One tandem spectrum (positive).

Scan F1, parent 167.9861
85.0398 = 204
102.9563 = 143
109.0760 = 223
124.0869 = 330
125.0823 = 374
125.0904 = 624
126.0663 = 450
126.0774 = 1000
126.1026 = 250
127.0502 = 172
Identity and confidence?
Likely inorganic or metal-containing ion. This scan alone may not settle the call. Retention 12.8 min.

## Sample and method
Organism: Homo sapiens
Mass spectrometer: Q Exactive
Preparation in this study: 80% ethanol extraction of NIST SRM 1950; UHPLC on Phenomenex Kinetex (1.3, 1.7, 2.6 um) and Luna (1.6 um Polar, PS) C18 columns; Thermo Q Exactive, positive mode, DDA MS2.
Method: Kinetex 1.7 um C18
Material: serum (NIST SRM 1950)
Dose: dilution factor 125
Extract: 80% ethanol
Study: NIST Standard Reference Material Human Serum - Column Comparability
